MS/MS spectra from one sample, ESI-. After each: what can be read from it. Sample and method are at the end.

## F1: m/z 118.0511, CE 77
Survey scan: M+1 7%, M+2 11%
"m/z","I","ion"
"56.7757","1247",""
"74.0248","10000","C2H4NO2- loss of C2H4O"
"118.0515","2703","C4H8NO3- precursor"
Annotation: Likely formula C4H9NO3 ([M-H]-, ion C4H8NO3-). A better scan would help confirm this. (p = 0.91). Eluted at 9.5 min.
Candidates for C4H9NO3 [M-H]-, with the chance of each: threonine, CC(O)C(N)C(=O)O, p=0.32 | O-methylserine, COCC(N)C(=O)O, p=0.04 | none of these, p=0.64

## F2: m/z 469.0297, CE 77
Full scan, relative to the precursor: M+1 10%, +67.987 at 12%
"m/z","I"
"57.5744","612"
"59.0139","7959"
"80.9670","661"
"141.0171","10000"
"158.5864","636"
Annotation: Likely salt cluster ion: C12H18O12Na5-. (p = 0.65). Eluted at 9.5 min.

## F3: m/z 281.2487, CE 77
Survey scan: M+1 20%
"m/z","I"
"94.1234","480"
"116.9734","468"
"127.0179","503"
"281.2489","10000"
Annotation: The ion is C18H33O2-. Eluted at 9.5 min.

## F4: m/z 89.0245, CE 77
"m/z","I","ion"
"43.0190","4277","C2H3O- loss of CH2O2"
"69.2707","997",""
"85.4961","897",""
"89.0246","10000","C3H5O3- precursor"
Annotation: The ion is C3H5O3-. A better scan would help confirm this. (p = 0.98). Eluted at 9.5 min.

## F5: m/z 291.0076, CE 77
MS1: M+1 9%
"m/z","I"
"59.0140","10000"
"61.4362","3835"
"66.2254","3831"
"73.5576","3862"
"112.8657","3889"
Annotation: The ion is C7H14Cl2N2O4P-. A better scan would help confirm this. Some main peaks are unassigned, so the spectrum may be mixed. Eluted at 9.5 min.

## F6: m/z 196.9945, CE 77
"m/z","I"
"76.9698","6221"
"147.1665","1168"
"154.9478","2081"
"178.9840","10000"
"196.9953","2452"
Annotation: Reads as inorganic or metal-containing ion. A better scan would help confirm this. (p = 0.78). Eluted at 9.5 min.

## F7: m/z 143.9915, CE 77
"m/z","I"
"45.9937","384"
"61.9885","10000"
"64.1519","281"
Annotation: Likely salt cluster ion: C2H3NO5Na-. (p = 0.97). Eluted at 9.5 min.

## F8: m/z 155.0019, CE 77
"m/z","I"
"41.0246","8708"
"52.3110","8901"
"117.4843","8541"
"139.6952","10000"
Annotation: Tentative composition C3H7O5S-. A better scan would help confirm this. Some main peaks are unassigned, so the spectrum may be mixed. Eluted at 9.5 min.

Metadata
Species: Escherichia coli
Mass spectrometer: Thermo Orbitrap Exploris 240
Preparation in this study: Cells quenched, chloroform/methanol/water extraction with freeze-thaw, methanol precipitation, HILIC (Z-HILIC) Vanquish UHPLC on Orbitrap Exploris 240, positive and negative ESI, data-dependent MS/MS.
Material: bacterial cell pellet
Strain: clinical isolate
Dose: 4x MIC
Time: 2 h
Project: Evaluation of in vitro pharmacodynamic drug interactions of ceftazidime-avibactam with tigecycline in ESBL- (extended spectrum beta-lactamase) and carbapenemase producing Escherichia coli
